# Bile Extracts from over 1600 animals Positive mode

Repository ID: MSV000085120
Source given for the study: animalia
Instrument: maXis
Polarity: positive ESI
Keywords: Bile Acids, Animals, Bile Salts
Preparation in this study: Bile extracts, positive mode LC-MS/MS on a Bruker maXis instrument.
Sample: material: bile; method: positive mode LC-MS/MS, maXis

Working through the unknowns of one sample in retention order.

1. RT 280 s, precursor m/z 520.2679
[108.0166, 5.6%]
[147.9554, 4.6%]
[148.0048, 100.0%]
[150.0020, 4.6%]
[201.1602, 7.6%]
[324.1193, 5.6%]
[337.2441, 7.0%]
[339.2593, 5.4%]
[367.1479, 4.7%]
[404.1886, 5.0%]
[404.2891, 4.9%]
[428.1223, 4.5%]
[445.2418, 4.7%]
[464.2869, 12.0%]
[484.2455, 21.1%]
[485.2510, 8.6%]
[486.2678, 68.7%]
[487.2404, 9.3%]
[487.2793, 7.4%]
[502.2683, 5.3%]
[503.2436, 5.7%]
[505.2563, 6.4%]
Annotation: Best ion formula, uncertain: C26H43NNaO6S+. Likely class: Steroids and steroid derivatives.
Assigned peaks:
503.2436: C26H40NaO6S+ (NH3 lost)
404.1886: C20H31NNaO4S+

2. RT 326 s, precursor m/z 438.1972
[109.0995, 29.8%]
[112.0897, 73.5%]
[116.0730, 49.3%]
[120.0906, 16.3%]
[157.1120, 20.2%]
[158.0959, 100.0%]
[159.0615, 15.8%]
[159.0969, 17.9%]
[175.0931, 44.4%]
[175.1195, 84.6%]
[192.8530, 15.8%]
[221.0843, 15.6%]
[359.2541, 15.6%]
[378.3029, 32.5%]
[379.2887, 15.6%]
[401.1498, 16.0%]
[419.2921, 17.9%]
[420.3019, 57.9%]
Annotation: Best ion formula, uncertain: C24H30NaO6+. The selected precursor is its M+1 isotope peak.

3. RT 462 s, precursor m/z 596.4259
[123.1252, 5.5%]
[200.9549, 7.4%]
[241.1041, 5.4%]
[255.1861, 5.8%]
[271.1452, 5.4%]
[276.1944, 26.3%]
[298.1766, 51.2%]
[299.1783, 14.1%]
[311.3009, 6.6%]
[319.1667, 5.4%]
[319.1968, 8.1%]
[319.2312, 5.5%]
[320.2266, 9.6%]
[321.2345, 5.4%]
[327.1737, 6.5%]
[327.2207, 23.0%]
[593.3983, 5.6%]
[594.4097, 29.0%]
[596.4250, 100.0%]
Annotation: Ranked ion formulas (unconfirmed): C32H58N3O7+ (score 0.16, explains 87%).

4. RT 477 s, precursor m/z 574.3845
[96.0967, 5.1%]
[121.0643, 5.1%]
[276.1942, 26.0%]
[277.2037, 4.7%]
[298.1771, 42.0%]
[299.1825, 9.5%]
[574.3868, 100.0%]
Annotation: Ranked ion formulas (unconfirmed): C30H57NO7P+ (score 0.31, explains 89%); C28H58NNaO7P+ (score 0.11, explains 89%).

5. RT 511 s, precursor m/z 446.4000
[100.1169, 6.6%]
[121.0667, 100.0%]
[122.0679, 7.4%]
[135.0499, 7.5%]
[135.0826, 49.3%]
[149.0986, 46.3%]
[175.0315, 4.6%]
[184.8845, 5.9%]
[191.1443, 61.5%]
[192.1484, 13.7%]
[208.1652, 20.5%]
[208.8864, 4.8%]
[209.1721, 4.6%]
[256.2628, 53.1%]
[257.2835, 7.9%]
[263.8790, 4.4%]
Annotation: Best ion formula, uncertain: C29H52NO2+. This ion alone may not settle the call. Some main peaks are unassigned, so the spectrum may be mixed.

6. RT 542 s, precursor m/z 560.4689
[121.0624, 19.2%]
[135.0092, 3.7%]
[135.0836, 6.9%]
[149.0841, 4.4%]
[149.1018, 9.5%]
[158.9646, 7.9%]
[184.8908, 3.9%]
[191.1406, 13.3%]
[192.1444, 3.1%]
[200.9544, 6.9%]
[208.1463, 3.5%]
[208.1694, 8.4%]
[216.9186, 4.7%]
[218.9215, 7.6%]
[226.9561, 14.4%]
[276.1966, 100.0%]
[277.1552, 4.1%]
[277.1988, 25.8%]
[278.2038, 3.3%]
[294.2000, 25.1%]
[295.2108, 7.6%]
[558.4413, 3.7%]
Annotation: Likely formula C35H61NO4 ([M+H]+, ion C35H62NO4+). This ion alone may not settle the call.
Assigned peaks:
276.1966: C17H26NO2+
208.1694: C13H22NO+
